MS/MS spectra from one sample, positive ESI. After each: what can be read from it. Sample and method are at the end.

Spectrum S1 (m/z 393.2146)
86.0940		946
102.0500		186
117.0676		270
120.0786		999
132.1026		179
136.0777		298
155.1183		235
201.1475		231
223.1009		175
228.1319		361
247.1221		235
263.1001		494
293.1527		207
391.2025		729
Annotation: Ion formula probably C19H29N4O5+. A better scan would help confirm this. RT = 180 s

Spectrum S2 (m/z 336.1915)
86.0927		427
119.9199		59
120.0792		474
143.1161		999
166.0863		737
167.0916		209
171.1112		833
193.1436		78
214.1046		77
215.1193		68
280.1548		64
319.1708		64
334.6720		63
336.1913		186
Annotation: [M+H]+ of C17H25N3O4; a weak lead is Gly-Leu-Phe, CC(C)CC(NC(=O)CN)C(=O)NC(Cc1ccccc1)C(=O)O or something close to it. A better scan would help confirm this. Estimated probability 0.51. RT = 181 s.
Peak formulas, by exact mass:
120.0792 C8H10N+
143.1161 C7H15N2O+
166.0863 C9H12NO2+
171.1112 C8H15N2O2+
336.1913 C17H26N3O4+ precursor

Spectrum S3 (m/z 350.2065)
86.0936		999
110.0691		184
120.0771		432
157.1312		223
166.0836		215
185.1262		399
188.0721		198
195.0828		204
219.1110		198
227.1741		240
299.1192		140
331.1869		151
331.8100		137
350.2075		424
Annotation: Likely formula C18H27N3O4 ([M+H]+, ion C18H28N3O4+). RT = 182 s

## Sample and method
Organism or sample type: Mus musculus
Mass spectrometer: maXis
Preparation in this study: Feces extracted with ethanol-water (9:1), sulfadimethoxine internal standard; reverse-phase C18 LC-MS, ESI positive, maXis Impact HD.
Sample: strain: C57Bl/6; method: reverse phase C18, ESI positive, maXis Impact HD; material: feces; time: 11 months; health: NASH, HCC, no IgA; extract: ethanol-water (9:1); genotype: Iga knockout; antibiotics: none; treatment: high-fat diet
Study: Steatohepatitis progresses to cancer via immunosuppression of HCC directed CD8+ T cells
